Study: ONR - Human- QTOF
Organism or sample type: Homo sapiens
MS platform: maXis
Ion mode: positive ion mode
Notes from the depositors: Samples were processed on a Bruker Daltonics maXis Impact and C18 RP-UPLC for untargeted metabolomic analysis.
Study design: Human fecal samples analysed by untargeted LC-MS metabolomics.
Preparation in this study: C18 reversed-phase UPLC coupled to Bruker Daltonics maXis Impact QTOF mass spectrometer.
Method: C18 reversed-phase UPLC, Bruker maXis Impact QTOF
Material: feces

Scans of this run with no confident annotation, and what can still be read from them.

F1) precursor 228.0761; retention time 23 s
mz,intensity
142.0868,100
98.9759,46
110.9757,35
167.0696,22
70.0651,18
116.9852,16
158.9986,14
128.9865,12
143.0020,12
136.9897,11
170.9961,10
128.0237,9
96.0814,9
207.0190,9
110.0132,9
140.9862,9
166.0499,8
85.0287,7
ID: Low-mass fragments fit 96.0814 C6H10N+, 70.0651 C4H8N+. Commonly read as 70.0651 (proline immonium), though other structures fit. Formula: undetermined. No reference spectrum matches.

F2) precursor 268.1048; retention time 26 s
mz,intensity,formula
136.0627,100,C5H6N5+ protonated adenine
137.0484,11,
159.0000,7,
119.0376,7,
111.0424,6,
91.0539,5,C7H7+
173.0135,5,
ID: [M+H]+ of C10H13N5O4, probably Adenosine, Nc1ncnc2c1ncn2C1OC(CO)C(O)C1O. Class: Purine nucleosides.
Chance of each structure for C10H13N5O4 [M+H]+: Adenosine, Nc1ncnc2c1ncn2C1OC(CO)C(O)C1O, p=0.83; not listed, p=0.17

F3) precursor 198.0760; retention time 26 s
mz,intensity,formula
126.0549,100,C6H8NO2+ (C3H4O2 lost)
198.0763,33,C9H12NO4+ (precursor)
111.0328,16,
152.0707,10,C8H10NO2+ (CH2O2 lost)
137.0584,7,
91.0540,6,C7H7+
127.0586,6,
176.9808,5,
83.0371,5,
109.0532,5,
98.9753,5,
140.9603,5,
128.9879,5,
138.0608,4,
124.0762,3,
93.0569,3,
ID: Ion formula probably C9H12NO4+.
